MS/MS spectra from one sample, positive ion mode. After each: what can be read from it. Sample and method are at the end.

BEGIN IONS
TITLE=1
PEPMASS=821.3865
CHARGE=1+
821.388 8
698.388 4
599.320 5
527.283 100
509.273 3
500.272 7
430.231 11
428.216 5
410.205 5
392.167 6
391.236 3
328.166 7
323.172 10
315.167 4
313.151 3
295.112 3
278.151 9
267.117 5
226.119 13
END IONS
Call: Likely formula C37H56N8O11S ([M+H]+, ion C37H57N8O11S+). A better scan would help confirm this. Observed at 4.2 min.
Annotated peaks: 226.119 C10H16N3O3+; 278.151 C14H20N3O3+; 410.205 C18H28N5O6+; 698.388 C35H52N7O8+; 821.388 C37H57N8O11S+ (precursor)
Candidates for C37H56N8O11S [M+H]+, with the chance of each: CC(C)C(NC(=O)C(CO)NC(=O)C(CCC(N)=O)NC(=O)C1CCCN1C(=O)C1CCCN1C(=O)C(Cc1ccccc1)NC(=O)C(N)CCS(C)=O)C(=O)O (in silico) 10%; not listed 90%

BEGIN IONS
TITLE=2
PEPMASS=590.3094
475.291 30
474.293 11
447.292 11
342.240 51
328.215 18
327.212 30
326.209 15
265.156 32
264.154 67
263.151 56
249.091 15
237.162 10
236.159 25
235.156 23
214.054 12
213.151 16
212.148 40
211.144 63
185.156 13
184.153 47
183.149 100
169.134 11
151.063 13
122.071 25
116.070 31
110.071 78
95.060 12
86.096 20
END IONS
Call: By mass alone: 169.134 C9H17N2O+, 122.071 C6H8N3+, 116.070 C5H10NO2+, 110.071 C5H8N3+, 95.060 C5H7N2+, 86.096 C5H12N+. Observed at 4.2 min.

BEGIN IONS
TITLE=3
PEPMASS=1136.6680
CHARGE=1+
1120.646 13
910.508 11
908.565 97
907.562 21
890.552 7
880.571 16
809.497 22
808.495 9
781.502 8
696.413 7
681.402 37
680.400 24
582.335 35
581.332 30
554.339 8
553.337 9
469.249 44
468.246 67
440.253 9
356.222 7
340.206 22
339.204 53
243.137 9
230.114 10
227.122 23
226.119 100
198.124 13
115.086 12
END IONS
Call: By mass alone: 115.086 C5H11N2O+. Observed at 4.2 min.

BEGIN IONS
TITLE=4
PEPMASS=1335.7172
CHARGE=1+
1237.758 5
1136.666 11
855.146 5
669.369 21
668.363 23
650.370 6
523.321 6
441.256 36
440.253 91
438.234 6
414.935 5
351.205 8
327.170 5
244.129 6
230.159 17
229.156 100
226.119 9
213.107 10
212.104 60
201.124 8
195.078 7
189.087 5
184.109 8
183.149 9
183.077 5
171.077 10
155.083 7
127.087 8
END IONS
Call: Best ion formula, uncertain: C60H99N14O20+. Observed at 4.2 min.
Annotated peaks: 127.087 C6H11N2O+; 155.083 C7H11N2O2+; 171.077 C7H11N2O3+; 183.077 C8H11N2O3+; 183.149 C10H19N2O+; 184.109 C8H14N3O2+; 189.087 C7H13N2O4+; 201.124 C9H17N2O3+; 212.104 C9H14N3O3+; 226.119 C10H16N3O3+; 229.156 C11H21N2O3+; 244.129 C10H18N3O4+; 327.170 C19H23N2O3+; 351.205 C18H23N8+; 440.253 C21H30N9O2+

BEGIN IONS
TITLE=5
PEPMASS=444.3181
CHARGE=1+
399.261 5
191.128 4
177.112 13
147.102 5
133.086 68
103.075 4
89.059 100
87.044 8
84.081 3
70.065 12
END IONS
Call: Best ion formula, uncertain: C20H46NO9+. Observed at 4.2 min.
Annotated peaks: 70.065 C4H8N+; 87.044 C4H7O2+; 89.059 C4H9O2+; 147.102 C7H15O3+; 177.112 C8H17O4+

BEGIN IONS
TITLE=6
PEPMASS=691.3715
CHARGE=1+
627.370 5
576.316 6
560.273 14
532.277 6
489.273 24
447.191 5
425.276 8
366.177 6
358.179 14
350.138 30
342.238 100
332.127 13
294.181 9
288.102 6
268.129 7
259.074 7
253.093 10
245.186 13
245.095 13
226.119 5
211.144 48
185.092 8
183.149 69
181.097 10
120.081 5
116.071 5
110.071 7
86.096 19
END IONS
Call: By mass alone: 116.071 C5H10NO2+, 110.071 C5H8N3+, 86.096 C5H12N+. Observed at 4.2 min.

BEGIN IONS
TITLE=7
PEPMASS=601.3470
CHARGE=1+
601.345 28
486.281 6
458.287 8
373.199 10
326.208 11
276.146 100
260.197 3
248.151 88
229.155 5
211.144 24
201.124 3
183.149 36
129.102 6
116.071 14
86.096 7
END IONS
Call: By mass alone: 129.102 C6H13N2O+, 116.071 C5H10NO2+, 86.096 C5H12N+. Observed at 4.2 min.

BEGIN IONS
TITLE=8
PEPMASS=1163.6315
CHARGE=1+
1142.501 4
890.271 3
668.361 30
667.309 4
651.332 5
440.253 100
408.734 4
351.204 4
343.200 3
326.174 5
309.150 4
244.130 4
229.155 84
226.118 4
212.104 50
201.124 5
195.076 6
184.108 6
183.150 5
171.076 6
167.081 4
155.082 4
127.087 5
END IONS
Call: By mass alone: 171.076 C7H11N2O3+, 127.087 C6H11N2O+. Observed at 4.2 min.

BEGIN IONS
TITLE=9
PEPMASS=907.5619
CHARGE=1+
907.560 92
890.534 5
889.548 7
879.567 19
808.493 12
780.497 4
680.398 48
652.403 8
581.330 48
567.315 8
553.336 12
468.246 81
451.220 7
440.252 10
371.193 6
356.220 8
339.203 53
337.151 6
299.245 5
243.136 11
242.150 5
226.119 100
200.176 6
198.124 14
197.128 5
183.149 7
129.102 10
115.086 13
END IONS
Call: Likely formula C43H74N10O11 ([M+H]+, ion C43H75N10O11+). Likely class: Carboxylic acids and derivatives. Observed at 4.2 min.
Annotated peaks: 115.086 C5H11N2O+; 129.102 C6H13N2O+; 183.149 C10H19N2O+; 197.128 C10H17N2O2+; 198.124 C9H16N3O2+; 200.176 C10H22N3O+; 226.119 C10H16N3O3+; 242.150 C11H20N3O3+; 243.136 C12H15N6+; 299.245 C15H31N4O2+; 356.220 C18H26N7O+; 652.403 C31H54N7O8+; 780.497 C37H66N9O9+; 808.493 C38H66N9O10+; 879.567 C42H75N10O10+; 890.534 C43H72N9O11+; 907.560 C43H75N10O11+ (precursor)

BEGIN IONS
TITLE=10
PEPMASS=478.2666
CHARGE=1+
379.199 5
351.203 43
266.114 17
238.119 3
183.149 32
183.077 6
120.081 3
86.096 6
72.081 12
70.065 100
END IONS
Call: Best ion formula, uncertain: C23H36N5O6+. Observed at 4.2 min.
Annotated peaks: 70.065 C4H8N+; 72.081 C4H10N+; 86.096 C5H12N+; 183.077 C8H11N2O3+; 183.149 C10H19N2O+; 266.114 C12H16N3O4+; 351.203 C17H27N4O4+

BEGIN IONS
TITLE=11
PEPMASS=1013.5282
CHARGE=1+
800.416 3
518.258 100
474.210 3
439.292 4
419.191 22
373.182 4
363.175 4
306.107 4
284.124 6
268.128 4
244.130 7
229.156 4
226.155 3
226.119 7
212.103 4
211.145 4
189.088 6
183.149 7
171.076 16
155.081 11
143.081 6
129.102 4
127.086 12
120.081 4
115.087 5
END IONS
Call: Likely formula C23H37N5O7 ([2M+Na]+, ion C46H74N10NaO14+). Likely class: Polypeptides. Another ion of the same compound would help confirm this. Observed at 4.2 min.
Annotated peaks: 115.087 C5H11N2O+; 120.081 C8H10N+; 127.086 C6H11N2O+; 143.081 C6H11N2O2+; 155.081 C7H11N2O2+; 171.076 C7H11N2O3+; 183.149 C10H19N2O+; 226.119 C10H16N3O3+; 244.130 C10H18N3O4+; 284.124 C12H18N3O5+

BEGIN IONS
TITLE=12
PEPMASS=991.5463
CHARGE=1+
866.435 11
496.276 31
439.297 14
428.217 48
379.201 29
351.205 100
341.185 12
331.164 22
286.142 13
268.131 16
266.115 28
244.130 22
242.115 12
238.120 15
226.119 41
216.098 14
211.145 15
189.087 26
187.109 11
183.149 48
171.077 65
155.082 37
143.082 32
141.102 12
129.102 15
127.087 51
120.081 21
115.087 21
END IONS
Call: Best ion formula, uncertain: C46H75N10O14+. A better scan would help confirm this. Observed at 4.3 min.
Annotated peaks: 115.087 C5H11N2O+; 120.081 C8H10N+; 127.087 C6H11N2O+; 129.102 C6H13N2O+; 141.102 C7H13N2O+; 143.082 C6H11N2O2+; 155.082 C7H11N2O2+; 171.077 C7H11N2O3+; 183.149 C10H19N2O+; 187.109 C8H15N2O3+; 189.087 C7H13N2O4+; 211.145 C11H19N2O2+; 216.098 C8H14N3O4+; 226.119 C10H16N3O3+; 238.120 C13H18O4+•; 266.115 C13H12N7+; 268.131 C13H14N7+; 286.142 C13H16N7O+; 331.164 C16H21N5O3+•; 351.205 C18H23N8+; 439.297 C27H39N2O3+

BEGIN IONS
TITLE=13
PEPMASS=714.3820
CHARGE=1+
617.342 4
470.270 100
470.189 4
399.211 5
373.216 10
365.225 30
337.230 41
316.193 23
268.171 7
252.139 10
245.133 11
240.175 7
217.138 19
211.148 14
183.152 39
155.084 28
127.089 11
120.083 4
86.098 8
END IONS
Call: Likely formula C35H51N7O9 ([M+H]+, ion C35H52N7O9+). Likely class: Polypeptides. A better scan would help confirm this. Observed at 4.3 min.
Annotated peaks: 211.148 C16H19+; 240.175 C17H22N+; 245.133 C19H17+; 252.139 C17H18NO+; 316.193 C8H26N7O6+; 365.225 C28H29+; 373.216 C26H29O2+; 470.189 C19H28N5O9+; 470.270 C31H36NO3+
Candidates for C35H51N7O9 [M+H]+, with the chance of each: CCC(C)C(NC(=O)C1CCCN1C(=O)CNC(=O)C1CCCN1C(=O)C(Cc1ccccc1)NC(=O)C1CCCN1)C(=O)NC(CO)C(=O)O (in silico) 11%; not listed 89%

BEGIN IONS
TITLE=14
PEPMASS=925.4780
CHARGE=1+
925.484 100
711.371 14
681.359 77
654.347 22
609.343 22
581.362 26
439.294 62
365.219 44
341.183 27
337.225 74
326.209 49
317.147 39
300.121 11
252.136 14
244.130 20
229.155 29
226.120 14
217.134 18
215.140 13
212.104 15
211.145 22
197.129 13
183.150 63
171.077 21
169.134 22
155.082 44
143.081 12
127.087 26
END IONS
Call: By mass alone: 171.077 C7H11N2O3+, 169.134 C9H17N2O+, 155.082 C7H11N2O2+, 143.081 C6H11N2O2+, 127.087 C6H11N2O+. Observed at 4.3 min.

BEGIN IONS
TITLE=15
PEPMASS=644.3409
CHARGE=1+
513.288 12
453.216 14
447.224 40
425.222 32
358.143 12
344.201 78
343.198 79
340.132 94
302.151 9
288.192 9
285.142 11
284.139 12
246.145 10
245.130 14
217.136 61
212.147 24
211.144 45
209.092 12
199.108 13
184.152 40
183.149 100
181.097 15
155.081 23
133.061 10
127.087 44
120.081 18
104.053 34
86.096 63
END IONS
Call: Likely formula C31H45N7O8 ([M+H]+, ion C31H46N7O8+). A better scan would help confirm this. Observed at 4.3 min.
Annotated peaks: 86.096 C5H12N+; 120.081 C8H10N+; 127.087 C6H11N2O+; 133.061 C4H9N2O3+; 155.081 C7H11N2O2+; 181.097 C9H13N2O2+; 183.149 C10H19N2O+; 199.108 C9H15N2O3+; 209.092 C10H13N2O3+; 211.144 C11H19N2O2+; 246.145 C10H20N3O4+; 284.139 C16H18N3O2+; 288.192 C13H26N3O4+; 343.198 C15H27N4O5+; 344.201 C24H26NO+; 425.222 C28H29N2O2+; 447.224 C22H31N4O6+

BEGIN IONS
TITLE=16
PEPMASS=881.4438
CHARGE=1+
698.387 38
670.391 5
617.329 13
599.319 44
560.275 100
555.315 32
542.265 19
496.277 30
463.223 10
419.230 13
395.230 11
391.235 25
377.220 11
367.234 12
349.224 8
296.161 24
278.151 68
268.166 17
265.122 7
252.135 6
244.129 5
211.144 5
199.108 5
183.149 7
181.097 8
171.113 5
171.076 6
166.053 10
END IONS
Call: By mass alone: 171.113 C8H15N2O2+, 171.076 C7H11N2O3+. Observed at 4.3 min.

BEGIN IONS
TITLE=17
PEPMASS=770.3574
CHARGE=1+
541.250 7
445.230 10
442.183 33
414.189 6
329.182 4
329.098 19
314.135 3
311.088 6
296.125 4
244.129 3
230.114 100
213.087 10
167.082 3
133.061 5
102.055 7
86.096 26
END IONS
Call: Likely formula C33H51N7O14 ([M+H]+, ion C33H52N7O14+). Likely class: Carboxylic acids and derivatives. Observed at 4.3 min.
Annotated peaks: 86.096 C5H12N+; 102.055 C4H8NO2+; 133.061 C4H9N2O3+; 213.087 C9H13N2O4+; 230.114 C9H16N3O4+

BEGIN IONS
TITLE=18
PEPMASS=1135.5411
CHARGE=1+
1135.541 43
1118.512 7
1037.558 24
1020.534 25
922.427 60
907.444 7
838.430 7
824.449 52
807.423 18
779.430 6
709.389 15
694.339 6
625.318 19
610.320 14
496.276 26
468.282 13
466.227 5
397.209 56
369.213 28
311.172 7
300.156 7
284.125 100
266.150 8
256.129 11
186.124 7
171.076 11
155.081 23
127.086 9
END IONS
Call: By mass alone: 171.076 C7H11N2O3+, 127.086 C6H11N2O+. Observed at 4.3 min.

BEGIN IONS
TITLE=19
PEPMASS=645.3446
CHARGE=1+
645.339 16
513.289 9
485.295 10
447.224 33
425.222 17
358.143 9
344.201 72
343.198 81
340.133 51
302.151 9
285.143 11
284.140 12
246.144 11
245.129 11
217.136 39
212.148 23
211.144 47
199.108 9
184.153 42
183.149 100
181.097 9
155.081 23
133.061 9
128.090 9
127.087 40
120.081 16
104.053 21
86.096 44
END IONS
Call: Likely formula C31H45N7O8 ([M+H]+, ion C31H46N7O8+). The selected precursor is its M+1 isotope peak. Observed at 4.3 min.

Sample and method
Sample origin: Escherichia coli
Acquired on: Orbitrap ID-X
Preparation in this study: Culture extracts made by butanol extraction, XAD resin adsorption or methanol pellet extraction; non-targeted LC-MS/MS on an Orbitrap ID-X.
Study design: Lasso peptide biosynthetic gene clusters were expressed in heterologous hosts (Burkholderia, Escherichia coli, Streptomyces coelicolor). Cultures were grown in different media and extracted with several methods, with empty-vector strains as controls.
Sample: method: Orbitrap ID-X LC-MS/MS; extract: XAD resin; medium: M20
Study: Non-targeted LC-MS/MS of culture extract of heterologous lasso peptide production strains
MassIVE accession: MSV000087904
